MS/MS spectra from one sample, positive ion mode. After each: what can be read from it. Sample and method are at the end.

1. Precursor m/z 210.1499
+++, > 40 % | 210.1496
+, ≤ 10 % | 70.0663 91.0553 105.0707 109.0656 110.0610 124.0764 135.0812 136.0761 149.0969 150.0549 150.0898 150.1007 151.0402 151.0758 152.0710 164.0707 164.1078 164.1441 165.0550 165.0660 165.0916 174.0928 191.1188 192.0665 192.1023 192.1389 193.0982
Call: Precursor loses H2O to 192.1389, CH2O2 to 164.1441, C2H6O to 164.1078, C3H9N to 151.0758. Main product ions: 192.1389 C12H18NO+, 164.1078 C10H14NO+, 149.0969 C10H13O+, 70.0663 C4H8N+. Likely formula C12H19NO2 ([M+H]+, ion C12H20NO2+). (p = 0.78). RT 2.8 min.

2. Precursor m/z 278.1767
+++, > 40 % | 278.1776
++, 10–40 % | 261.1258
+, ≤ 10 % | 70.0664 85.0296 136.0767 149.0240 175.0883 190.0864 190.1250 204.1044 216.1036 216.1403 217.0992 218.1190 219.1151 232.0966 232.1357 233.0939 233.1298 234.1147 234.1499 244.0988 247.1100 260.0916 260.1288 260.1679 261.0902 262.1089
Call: Precursor loses C2H6O to 232.1357. Best ion formula, uncertain: C16H24NO3+. RT 3.0 min.

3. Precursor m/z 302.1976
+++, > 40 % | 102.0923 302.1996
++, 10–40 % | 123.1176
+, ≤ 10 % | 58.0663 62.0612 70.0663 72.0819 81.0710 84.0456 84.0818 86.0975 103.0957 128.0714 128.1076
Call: [M+H]+ of C15H27NO5; best candidate, uncertain: CC1(C)CC(OC(=O)CCC(=O)O)CC(C)(C)N1CCO. (p = 0.62). RT 2.9 min.
Chance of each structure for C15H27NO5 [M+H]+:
CC1(C)CC(OC(=O)CCC(=O)O)CC(C)(C)N1CCO, p=0.62
CC1(C)CC(O)CC(C)(C)N1CCOC(=O)CCC(=O)O, p=0.05
CCON1C(C)(C)CC(OC(=O)CCC(=O)O)CC1(C)C, p=0.04
CC(O)N1C(C)(C)CC(OC(=O)CCC(=O)O)CC1(C)C, p=0.03
other, p=0.26

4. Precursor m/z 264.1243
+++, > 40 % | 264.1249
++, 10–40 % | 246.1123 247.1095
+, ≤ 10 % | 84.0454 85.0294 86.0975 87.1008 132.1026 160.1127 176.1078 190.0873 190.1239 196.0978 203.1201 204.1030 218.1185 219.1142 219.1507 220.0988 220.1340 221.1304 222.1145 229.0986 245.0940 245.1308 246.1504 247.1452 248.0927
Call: Precursor loses CO2 to 220.1340, CH2O2 to 218.1185, C2H4O2 to 204.1030, C2H2O3 to 190.1239. Assigned ions: 220.1340 C13H18NO2+, 218.1185 C13H16NO2+, 176.1078 C11H14NO+, 160.1127 C11H14N+, 86.0975 C5H12N+, 84.0454 C4H6NO+. Likely formula C14H17NO4 ([M+H]+, ion C14H18NO4+). (p = 0.82). RT 2.9 min.

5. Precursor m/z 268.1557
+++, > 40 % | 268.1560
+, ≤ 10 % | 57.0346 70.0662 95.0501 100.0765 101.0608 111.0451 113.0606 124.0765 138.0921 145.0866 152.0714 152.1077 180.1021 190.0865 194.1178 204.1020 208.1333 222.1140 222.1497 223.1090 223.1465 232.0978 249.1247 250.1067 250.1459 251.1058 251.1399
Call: Precursor loses H2O to 250.1459, CH2O2 to 222.1497, C2H6O to 222.1140. Best ion formula, uncertain: C14H22NO4+. (p = 0.75). RT 2.7 min.

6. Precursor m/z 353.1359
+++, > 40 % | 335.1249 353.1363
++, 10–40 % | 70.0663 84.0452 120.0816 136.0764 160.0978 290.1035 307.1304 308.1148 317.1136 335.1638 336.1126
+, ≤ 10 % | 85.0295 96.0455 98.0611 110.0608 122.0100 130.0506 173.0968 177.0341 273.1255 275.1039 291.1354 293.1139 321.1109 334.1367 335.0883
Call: Precursor loses H2O to 335.1249, CH3NO to 308.1148, CH2O2 to 307.1304, C2H4O2 to 293.1139. Main product ions: 335.1249 C16H19N2O6+, 307.1304 C15H19N2O5+, 70.0663 C4H8N+. Best ion formula, uncertain: C16H21N2O7+. (p = 0.85). RT 2.9 min.

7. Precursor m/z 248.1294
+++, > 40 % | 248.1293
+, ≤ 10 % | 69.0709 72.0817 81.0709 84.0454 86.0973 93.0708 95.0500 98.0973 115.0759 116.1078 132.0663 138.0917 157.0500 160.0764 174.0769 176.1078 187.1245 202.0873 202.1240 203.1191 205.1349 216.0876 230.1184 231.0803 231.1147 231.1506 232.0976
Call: Precursor loses H2O to 230.1184, CH2O2 to 202.1240, C2H6O to 202.0873. Assigned ions: 230.1184 C14H16NO2+, 202.1240 C13H16NO+, 202.0873 C12H12NO2+, 116.1078 C6H14NO+, 98.0973 C6H12N+, 72.0817 C4H10N+. Best ion formula, uncertain: C14H18NO3+. (p = 0.72). RT 2.8 min.

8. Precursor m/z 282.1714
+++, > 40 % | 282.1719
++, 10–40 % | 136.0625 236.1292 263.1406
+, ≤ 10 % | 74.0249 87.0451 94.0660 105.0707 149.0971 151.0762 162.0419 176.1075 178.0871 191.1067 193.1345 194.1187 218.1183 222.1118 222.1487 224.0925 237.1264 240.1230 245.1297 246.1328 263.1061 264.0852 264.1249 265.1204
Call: Precursor loses C2H6O to 236.1292. Best ion formula, uncertain: C15H24NO4+. RT 2.9 min.

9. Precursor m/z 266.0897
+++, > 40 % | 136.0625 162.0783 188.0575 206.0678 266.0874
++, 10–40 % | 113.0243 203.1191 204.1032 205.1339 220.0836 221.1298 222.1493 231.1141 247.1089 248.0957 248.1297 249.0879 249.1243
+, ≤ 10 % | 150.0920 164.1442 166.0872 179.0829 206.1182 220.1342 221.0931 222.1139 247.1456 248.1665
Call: Precursor loses CH2O2 to 220.0836, C2H4O2 to 206.0678. Likely formula C10H11N5O4 ([M+H]+, ion C10H12N5O4+). Class: Carboxylic acids and derivatives. A better scan would help confirm this. (p = 0.84). RT 3.0 min.

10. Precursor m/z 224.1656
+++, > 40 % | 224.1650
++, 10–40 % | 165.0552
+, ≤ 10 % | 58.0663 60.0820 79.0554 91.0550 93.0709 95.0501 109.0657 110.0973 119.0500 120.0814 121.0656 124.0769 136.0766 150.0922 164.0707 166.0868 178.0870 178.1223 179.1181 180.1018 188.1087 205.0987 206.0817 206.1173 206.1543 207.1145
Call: Precursor loses H2O to 206.1543. Best ion formula, uncertain: C13H22NO2+. (p = 0.88). RT 2.8 min.

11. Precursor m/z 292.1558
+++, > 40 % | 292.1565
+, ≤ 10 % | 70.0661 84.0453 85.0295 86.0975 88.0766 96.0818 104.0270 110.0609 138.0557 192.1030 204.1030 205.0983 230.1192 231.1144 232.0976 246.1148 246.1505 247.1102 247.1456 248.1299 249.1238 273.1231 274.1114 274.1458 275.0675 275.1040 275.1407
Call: Precursor loses H2O to 274.1458, CH2O2 to 246.1505, C2H6O to 246.1148. Assigned ions: 274.1458 C16H20NO3+, 204.1030 C12H14NO2+, 88.0766 C4H10NO+, 70.0661 C4H8N+. Best ion formula, uncertain: C16H22NO4+. (p = 0.88). RT 2.7 min.

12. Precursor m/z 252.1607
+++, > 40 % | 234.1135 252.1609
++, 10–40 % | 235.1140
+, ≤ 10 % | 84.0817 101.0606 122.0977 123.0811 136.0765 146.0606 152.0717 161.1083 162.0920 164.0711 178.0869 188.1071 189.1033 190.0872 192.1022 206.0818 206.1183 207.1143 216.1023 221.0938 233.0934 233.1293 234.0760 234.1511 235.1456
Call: Best ion formula, uncertain: C14H22NO3+. RT 2.7 min.

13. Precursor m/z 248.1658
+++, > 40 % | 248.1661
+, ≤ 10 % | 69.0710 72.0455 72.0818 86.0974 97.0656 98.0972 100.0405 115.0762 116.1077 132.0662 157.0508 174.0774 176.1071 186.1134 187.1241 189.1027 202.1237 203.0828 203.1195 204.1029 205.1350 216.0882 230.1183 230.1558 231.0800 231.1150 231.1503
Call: Precursor loses H2O to 230.1558, C2H6O to 202.1237. Best ion formula, uncertain: C15H22NO2+. RT 2.8 min.

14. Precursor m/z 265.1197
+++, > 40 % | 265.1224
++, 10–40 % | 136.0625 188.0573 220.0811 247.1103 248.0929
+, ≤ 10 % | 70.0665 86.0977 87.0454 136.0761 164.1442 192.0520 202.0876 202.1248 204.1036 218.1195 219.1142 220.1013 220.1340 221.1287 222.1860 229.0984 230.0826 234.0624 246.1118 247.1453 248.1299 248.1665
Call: Precursor loses NH3 to 248.0929, H2O to 247.1103, CH2O2 to 219.1142, C5H7NO3 to 136.0761. Small ions: 136.0625 C5H6N5+, 87.0454 C4H7O2+, 86.0977 C5H12N+. Often a marker: 136.0625 (protonated adenine); isomers are possible. No confident formula. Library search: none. RT 2.7 min.

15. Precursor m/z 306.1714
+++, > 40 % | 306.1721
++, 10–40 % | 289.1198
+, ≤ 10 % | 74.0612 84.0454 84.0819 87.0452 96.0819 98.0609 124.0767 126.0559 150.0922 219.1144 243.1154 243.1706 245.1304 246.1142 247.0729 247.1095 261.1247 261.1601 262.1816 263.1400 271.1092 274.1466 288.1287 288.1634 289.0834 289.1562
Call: Precursor loses CH4O to 274.1466, CO2 to 262.1816. Composition C17H24NO4+; not identified further. A better scan would help confirm this. RT 2.8 min.

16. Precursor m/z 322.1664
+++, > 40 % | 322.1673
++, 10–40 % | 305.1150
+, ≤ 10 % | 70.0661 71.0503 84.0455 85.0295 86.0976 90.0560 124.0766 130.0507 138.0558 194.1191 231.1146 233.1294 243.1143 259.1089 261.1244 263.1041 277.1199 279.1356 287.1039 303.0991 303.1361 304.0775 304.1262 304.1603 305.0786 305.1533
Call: Best ion formula, uncertain: C17H24NO5+. A better scan would help confirm this. RT 2.7 min.

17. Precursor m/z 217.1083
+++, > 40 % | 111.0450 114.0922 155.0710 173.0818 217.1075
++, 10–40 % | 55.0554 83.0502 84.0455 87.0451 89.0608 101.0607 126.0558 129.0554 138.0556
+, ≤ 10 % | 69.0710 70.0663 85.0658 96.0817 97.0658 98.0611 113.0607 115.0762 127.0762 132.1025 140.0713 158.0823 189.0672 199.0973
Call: Precursor loses C6H10O5 to 55.0554. Fragments: 173.0818 C8H13O4+, 155.0710 C8H11O3+. Likely Lactone G (AA-DEG), O=C1CCCCC(=O)OCCOCCO1 (C10H16O5, [M+H]+). (p = 0.71). RT 2.8 min.
Chance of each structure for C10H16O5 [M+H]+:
Lactone G (AA-DEG), O=C1CCCCC(=O)OCCOCCO1, p=0.71
other, p=0.29

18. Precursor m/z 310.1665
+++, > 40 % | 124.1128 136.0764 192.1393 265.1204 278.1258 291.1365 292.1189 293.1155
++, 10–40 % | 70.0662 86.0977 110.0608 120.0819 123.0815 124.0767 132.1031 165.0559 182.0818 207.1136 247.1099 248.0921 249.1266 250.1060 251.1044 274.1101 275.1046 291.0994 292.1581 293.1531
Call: Small ions: 136.0764 C8H10NO+, 124.1128 C8H14N+, 124.0767 C7H10NO+, 110.0608 C6H8NO+, 70.0662 C4H8N+. Often a marker: 136.0764 (tyrosine immonium), 70.0662 (proline immonium); isomers are possible. No confident formula. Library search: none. RT 2.8 min.

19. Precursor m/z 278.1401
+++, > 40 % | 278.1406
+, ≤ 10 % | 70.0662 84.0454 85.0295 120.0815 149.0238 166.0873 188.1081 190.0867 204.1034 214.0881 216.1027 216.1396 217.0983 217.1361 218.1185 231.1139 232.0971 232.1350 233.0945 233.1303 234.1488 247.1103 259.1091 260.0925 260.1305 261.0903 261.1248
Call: Precursor loses H2O to 260.1305, CH2O2 to 232.1350, C2H4O2 to 218.1185. Likely formula C15H19NO4 ([M+H]+, ion C15H20NO4+). RT 2.9 min.

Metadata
Source given for the study: environmental samples
Sample: material: algae extract 45% in marine DOM; extract: PPL solid-phase extraction; method: laboratory 12
Study: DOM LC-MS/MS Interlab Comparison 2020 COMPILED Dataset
